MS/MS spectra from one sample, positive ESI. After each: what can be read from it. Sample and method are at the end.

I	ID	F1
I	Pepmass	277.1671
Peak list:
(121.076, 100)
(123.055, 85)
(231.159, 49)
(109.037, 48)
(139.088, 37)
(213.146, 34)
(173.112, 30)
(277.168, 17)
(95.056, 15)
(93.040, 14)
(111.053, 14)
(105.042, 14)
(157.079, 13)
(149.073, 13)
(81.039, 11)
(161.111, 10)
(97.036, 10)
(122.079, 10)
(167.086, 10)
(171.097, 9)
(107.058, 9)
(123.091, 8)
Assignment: Small ions: 123.055 C6H7N2O+, 121.076 C7H9N2+. Formula: undetermined. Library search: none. Observed at 4.0 min.

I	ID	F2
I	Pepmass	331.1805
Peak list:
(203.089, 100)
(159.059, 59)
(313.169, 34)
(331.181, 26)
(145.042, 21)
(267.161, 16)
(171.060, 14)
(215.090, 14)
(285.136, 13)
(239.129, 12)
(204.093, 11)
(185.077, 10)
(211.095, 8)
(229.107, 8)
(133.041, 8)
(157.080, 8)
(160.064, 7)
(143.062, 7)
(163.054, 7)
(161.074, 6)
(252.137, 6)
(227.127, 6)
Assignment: Neutral losses: H2O to 313.169. Tentative formulas, best first: C14H27N4O3S+ 0.62. Top candidate: [M+H]+ of C14H26N4O3S. Under C14H27N4O3S+: assigned ions: 313.169 C14H25N4O2S+, 252.137 C9H22N3O3S+, 161.074 C6H13N2OS+, 159.059 C6H11N2OS+, 157.080 C7H13N2S+, 133.041 C7H5N2O+. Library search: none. Observed at 4.0 min.

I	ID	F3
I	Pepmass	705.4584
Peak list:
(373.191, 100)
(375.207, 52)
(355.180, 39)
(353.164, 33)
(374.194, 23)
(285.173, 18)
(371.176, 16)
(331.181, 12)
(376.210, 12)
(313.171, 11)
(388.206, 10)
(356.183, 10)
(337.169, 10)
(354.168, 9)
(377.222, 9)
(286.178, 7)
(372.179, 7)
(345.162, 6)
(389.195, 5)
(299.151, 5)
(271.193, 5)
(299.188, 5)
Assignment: Tentative formulas, best first: C32H69N2O12S+ 0.32. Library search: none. Observed at 4.0 min.

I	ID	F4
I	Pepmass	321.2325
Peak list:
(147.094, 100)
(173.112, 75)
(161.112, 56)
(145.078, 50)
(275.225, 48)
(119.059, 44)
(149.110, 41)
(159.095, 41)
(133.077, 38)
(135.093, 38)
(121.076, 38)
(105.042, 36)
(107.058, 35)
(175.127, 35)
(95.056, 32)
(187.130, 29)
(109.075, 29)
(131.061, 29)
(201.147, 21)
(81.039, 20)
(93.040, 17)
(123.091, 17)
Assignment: Small ions: 121.076 C7H9N2+. Formula: undetermined. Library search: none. Observed at 4.0 min.

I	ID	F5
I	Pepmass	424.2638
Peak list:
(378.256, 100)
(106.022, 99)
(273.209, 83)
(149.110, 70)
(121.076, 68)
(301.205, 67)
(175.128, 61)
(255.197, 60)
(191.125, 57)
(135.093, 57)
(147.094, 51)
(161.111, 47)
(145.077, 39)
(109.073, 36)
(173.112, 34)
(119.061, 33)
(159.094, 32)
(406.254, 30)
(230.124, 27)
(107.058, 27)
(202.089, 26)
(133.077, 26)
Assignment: Small ions: 121.076 C7H9N2+, 119.061 C7H7N2+. Formula: undetermined. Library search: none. Observed at 4.1 min.

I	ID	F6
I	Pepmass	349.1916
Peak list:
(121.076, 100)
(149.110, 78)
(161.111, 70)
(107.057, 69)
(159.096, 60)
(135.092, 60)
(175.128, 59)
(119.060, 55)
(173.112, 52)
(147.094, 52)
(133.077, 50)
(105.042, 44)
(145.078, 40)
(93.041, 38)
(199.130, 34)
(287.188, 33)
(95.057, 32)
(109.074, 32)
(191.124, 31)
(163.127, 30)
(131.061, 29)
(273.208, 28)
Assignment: Small ions: 121.076 C7H9N2+, 119.060 C7H7N2+. Formula: undetermined. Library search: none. Observed at 4.2 min.

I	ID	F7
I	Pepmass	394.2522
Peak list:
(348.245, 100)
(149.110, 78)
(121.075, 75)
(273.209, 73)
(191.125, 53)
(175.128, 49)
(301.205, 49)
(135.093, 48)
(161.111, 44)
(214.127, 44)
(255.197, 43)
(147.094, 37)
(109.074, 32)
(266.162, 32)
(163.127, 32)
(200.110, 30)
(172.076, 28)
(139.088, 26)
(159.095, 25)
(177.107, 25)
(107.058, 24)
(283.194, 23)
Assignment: Neutral losses: CH2O2 to 348.245. Formula: undetermined. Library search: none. Observed at 4.2 min.

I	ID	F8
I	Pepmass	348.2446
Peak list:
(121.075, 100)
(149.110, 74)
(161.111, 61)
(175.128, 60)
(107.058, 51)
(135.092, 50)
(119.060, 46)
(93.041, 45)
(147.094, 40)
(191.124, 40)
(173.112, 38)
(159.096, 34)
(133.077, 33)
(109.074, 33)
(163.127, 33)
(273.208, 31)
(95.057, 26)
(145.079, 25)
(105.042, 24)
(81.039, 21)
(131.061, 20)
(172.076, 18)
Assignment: Formula: undetermined. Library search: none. Observed at 4.2 min.

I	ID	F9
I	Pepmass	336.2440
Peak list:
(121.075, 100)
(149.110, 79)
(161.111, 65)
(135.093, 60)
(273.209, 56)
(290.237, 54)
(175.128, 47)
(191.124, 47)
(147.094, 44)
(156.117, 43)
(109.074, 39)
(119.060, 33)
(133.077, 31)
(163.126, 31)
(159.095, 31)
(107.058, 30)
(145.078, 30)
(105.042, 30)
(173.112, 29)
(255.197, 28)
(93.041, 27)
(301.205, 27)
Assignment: Neutral losses: CH2O2 to 290.237. Formula: undetermined. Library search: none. Observed at 4.3 min.

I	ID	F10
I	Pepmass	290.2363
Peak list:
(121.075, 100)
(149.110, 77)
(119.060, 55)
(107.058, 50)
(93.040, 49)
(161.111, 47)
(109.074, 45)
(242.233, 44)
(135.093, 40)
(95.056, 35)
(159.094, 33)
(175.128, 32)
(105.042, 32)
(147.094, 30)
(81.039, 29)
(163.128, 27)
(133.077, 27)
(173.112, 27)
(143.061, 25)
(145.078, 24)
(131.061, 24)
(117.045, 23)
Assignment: Neutral losses: CH4S to 242.233. Formula: undetermined. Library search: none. Observed at 4.3 min.

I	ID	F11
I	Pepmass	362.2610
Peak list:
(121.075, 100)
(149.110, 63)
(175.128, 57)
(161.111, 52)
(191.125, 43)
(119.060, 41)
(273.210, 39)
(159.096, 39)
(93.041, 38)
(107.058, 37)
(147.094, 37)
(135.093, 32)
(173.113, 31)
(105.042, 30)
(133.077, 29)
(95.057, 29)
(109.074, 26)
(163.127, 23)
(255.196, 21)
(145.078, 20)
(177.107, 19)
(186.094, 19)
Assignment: Small ions: 119.060 C7H7N2+. Formula: undetermined. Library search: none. Observed at 4.3 min.

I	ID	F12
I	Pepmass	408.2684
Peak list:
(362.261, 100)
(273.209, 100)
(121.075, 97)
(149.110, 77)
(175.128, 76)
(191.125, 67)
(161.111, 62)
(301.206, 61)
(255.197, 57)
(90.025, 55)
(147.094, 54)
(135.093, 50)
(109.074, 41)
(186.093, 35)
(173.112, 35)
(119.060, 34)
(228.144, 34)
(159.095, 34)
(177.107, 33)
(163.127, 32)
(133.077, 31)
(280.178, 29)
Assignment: Neutral losses: CH2O2 to 362.261. Formula: undetermined. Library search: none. Observed at 4.4 min.

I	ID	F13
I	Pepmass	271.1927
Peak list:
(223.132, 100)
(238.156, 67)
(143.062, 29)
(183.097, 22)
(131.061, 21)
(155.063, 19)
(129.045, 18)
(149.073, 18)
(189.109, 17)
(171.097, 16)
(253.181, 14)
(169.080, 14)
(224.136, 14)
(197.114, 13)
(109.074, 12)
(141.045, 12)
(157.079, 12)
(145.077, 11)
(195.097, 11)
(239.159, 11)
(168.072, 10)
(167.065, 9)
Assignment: Neutral losses: H2O to 253.181. Small ions: 141.045 C9H5N2+. Formula: undetermined. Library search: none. Observed at 4.4 min.

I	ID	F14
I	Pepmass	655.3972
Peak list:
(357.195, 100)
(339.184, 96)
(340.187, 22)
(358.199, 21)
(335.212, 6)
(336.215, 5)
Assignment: The ion is C40H56NaO6+. Much of the strong signal is not assigned to this ion. Observed at 4.4 min.

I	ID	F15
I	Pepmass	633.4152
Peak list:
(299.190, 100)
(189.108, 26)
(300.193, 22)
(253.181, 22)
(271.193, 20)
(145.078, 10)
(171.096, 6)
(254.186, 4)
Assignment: The ion is C40H57O6+. Another ion of the same compound would help confirm this. Much of the strong signal is not assigned to this ion. Observed at 4.4 min.

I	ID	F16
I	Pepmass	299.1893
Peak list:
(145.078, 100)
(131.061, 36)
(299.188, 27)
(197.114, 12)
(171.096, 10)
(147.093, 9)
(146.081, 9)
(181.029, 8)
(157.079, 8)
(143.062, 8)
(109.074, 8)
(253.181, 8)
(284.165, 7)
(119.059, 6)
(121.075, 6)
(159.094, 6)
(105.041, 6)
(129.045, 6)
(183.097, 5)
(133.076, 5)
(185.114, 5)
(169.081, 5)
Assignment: Formula: undetermined. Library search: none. Observed at 4.4 min.

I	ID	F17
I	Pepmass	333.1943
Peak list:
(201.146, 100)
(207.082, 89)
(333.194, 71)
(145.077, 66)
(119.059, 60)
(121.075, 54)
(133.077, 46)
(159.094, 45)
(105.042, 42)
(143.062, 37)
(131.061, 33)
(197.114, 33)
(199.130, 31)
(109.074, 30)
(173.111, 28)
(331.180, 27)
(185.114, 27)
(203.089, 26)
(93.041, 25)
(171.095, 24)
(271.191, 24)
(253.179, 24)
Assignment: Formula: undetermined. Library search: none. Observed at 4.5 min.

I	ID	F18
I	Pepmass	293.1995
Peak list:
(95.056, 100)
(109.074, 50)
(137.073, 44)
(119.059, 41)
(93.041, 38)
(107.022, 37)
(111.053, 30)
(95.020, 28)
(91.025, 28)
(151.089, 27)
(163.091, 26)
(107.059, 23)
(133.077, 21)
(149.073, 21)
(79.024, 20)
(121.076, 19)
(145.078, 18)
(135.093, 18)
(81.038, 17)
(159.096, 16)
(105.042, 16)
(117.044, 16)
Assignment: Small ions: 121.076 C7H9N2+, 117.044 C7H5N2+. Formula: undetermined. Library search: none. Observed at 4.5 min.

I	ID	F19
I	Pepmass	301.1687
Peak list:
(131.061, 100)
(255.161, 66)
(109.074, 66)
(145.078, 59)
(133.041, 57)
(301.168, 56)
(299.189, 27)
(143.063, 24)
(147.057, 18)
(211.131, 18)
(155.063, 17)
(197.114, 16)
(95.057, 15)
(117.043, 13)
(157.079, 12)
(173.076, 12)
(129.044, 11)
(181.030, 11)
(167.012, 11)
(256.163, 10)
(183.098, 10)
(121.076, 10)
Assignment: Small ions: 129.044 C8H5N2+, 121.076 C7H9N2+. Formula: undetermined. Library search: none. Observed at 4.5 min.

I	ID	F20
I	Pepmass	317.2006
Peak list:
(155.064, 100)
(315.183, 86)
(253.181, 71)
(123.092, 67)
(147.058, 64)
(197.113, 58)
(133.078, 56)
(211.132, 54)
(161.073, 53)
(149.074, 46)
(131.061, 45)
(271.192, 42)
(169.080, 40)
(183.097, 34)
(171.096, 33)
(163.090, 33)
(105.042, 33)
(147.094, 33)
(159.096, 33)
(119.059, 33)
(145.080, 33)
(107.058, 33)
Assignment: Small ions: 123.092 C7H11N2+. Formula: undetermined. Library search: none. Observed at 4.5 min.

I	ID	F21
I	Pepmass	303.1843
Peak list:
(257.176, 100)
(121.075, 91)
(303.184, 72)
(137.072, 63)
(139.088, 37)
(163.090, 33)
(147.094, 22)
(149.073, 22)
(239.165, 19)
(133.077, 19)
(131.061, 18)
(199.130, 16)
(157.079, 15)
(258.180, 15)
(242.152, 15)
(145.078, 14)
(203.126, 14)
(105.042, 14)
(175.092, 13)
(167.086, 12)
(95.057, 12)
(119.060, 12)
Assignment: Small ions: 167.086 C13H11+. Formula: undetermined. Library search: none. Observed at 4.5 min.

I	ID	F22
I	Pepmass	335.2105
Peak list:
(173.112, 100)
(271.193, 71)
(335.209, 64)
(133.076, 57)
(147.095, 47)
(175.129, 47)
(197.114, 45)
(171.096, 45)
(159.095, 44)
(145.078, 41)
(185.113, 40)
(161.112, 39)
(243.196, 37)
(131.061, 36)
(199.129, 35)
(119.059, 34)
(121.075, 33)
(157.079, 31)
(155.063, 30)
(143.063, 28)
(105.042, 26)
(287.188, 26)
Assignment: Neutral losses: CH2O2 + H2O to 271.193. Formula: undetermined. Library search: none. Observed at 4.6 min.

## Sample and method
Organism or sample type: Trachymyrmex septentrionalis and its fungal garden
Mass spectrometer: impact HD
Latitude and longitude as deposited: 34.93 N, 79.36 W
Extract: dichloromethane:methanol 2:1
Material: fungus garden
Title: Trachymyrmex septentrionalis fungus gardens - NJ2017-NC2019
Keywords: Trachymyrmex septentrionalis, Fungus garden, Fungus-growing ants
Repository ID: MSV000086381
